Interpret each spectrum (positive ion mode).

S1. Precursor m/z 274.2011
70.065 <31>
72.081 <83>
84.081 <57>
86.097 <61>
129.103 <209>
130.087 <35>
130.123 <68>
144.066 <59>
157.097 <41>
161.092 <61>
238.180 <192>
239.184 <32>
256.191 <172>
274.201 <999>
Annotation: Tentative composition C14H28NO4+. Observed at 0.9 min.
Annotated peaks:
  70.065 C4H8N+
  72.081 C4H10N+
  84.081 C5H10N+
  86.097 C5H12N+
  130.087 C6H12NO2+
  130.123 C7H16NO+
  144.066 C6H10NO3+
  238.180 C14H24NO2+
  256.191 C14H26NO3+
  274.201 C14H28NO4+ (precursor)

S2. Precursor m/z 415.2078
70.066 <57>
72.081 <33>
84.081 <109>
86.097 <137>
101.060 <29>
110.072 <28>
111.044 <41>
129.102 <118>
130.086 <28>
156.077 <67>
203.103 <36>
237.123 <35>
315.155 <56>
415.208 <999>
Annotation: By mass alone: 156.077 C6H10N3O2+, 130.086 C6H12NO2+, 129.102 C6H13N2O+, 111.044 C6H7O2+, 110.072 C5H8N3+, 101.060 C5H9O2+, 86.097 C5H12N+, 84.081 C5H10N+, 72.081 C4H10N+, 70.066 C4H8N+. Tentative formulas, best first: C19H31N2O8+ (score 0.30, explains 76%). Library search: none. Observed at 0.9 min.

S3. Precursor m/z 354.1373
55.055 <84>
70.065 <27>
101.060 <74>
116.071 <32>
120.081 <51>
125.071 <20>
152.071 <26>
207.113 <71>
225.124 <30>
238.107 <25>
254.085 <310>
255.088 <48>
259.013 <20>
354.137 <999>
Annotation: By mass alone: 152.071 C8H10NO2+, 125.071 C6H9N2O+, 120.081 C8H10N+, 116.071 C5H10NO2+, 101.060 C5H9O2+, 70.065 C4H8N+, 55.055 C4H7+. No formula scored well. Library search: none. Observed at 1.0 min.

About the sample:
Species: Homo sapiens
Acquired on: Q Exactive
Study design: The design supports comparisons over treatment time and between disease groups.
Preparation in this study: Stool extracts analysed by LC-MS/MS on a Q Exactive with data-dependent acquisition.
Time: week 14
Material: feces
Clinical group: ulcerative colitis
Data set: Untargeted Metabolomics Samples UCSD
Keywords: untargeted metabolomics, LCMS
Accession: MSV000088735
